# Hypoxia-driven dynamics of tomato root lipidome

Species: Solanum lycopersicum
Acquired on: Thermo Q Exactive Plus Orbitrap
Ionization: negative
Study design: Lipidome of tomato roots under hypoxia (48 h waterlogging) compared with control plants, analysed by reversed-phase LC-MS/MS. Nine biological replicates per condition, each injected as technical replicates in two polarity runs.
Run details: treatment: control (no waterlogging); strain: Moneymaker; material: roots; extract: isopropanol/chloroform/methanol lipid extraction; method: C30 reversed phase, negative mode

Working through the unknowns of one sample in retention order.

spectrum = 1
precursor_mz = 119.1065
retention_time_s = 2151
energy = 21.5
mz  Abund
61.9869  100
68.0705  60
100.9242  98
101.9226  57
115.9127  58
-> Reads as inorganic or metal-containing ion. A better scan would help confirm this. (p = 0.78) The spectrum may be mixed.

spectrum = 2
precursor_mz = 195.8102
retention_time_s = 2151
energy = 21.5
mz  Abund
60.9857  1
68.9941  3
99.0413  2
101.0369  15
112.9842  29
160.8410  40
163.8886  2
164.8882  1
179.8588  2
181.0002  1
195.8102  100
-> Reads as inorganic or metal-containing ion. (p = 0.80)

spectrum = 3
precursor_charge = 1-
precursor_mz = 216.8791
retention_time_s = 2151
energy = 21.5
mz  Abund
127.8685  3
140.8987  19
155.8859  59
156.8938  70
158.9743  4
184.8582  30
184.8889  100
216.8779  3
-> Reads as inorganic or metal-containing ion. (p = 0.80)

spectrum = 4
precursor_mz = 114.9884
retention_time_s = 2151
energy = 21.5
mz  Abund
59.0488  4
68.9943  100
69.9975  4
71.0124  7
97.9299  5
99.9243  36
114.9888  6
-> Reads as inorganic or metal-containing ion. A better scan would help confirm this. (p = 0.78)

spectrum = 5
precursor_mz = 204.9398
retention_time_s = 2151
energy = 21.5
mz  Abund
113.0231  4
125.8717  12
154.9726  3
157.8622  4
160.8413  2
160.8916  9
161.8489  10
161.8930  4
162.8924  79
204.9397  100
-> Reads as inorganic or metal-containing ion. (p = 0.80)

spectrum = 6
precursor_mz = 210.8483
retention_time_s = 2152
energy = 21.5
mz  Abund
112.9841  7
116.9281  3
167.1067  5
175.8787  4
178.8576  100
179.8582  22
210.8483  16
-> Reads as inorganic or metal-containing ion. (p = 0.80)

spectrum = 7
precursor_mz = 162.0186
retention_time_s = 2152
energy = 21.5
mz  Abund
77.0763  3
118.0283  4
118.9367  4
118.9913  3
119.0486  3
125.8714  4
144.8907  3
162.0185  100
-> Reads as inorganic or metal-containing ion. A better scan would help confirm this. (p = 0.78)

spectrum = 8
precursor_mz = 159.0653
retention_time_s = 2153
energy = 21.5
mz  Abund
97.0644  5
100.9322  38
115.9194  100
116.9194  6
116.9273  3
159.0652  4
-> Reads as inorganic or metal-containing ion. (p = 0.80) The spectrum may be mixed.

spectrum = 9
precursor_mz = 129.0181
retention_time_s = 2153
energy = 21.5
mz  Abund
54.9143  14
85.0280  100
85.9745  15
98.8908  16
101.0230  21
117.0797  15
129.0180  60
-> Reads as inorganic or metal-containing ion. A better scan would help confirm this. (p = 0.78) The spectrum may be mixed.

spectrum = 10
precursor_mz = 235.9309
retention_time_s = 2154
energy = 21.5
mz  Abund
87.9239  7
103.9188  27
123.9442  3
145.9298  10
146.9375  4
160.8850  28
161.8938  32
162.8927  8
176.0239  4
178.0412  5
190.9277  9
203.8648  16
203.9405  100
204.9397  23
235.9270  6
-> Reads as inorganic or metal-containing ion. (p = 0.80) The spectrum may be mixed.

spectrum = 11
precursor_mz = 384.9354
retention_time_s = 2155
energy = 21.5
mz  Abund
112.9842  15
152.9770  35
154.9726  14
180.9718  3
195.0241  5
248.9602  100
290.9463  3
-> Reads as inorganic or metal-containing ion. (p = 0.80)

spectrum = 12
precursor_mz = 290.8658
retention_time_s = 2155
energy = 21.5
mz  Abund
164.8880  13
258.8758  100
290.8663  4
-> Reads as inorganic or metal-containing ion. (p = 0.80)

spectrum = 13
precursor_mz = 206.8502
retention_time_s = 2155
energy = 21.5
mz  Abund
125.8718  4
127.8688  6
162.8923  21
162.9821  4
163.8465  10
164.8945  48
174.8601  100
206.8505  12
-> Reads as inorganic or metal-containing ion. (p = 0.80) The spectrum may be mixed.

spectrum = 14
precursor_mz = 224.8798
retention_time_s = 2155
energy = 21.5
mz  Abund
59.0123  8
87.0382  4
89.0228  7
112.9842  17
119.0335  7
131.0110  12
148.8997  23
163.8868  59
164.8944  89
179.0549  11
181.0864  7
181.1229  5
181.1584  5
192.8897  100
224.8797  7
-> Reads as inorganic or metal-containing ion. (p = 0.80)

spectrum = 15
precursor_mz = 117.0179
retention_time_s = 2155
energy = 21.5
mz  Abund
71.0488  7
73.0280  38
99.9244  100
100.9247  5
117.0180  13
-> Reads as inorganic or metal-containing ion. (p = 0.80) The spectrum may be mixed.

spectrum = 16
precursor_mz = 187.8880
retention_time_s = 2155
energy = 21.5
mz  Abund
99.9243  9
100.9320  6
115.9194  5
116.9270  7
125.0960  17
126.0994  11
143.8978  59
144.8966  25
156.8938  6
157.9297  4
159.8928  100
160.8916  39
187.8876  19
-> Reads as inorganic or metal-containing ion. (p = 0.80)

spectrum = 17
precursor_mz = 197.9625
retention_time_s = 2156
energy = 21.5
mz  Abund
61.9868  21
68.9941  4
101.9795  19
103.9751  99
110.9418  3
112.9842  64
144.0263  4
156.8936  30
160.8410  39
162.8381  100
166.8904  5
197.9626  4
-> Reads as inorganic or metal-containing ion. (p = 0.80) The spectrum may be mixed.

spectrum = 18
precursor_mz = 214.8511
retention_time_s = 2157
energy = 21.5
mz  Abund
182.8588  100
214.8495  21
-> Reads as inorganic or metal-containing ion. A better scan would help confirm this. (p = 0.78) The spectrum may be mixed.

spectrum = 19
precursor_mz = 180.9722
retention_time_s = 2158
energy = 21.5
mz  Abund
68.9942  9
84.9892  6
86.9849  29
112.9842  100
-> Reads as inorganic or metal-containing ion. (p = 0.80)

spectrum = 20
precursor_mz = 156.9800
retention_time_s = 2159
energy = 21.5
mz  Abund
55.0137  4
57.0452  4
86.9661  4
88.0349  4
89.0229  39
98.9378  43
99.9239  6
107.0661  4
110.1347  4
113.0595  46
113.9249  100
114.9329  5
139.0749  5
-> Reads as inorganic or metal-containing ion. A better scan would help confirm this. (p = 0.78) The spectrum may be mixed.

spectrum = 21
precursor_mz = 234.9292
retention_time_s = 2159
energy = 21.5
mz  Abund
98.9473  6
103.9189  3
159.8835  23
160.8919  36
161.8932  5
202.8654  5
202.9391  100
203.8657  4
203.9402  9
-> Reads as inorganic or metal-containing ion. (p = 0.80)

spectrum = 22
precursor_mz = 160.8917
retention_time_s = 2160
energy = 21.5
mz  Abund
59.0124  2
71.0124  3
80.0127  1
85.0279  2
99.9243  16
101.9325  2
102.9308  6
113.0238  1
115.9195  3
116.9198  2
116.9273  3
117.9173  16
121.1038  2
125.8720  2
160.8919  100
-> Reads as inorganic or metal-containing ion. (p = 0.80) The spectrum may be mixed.
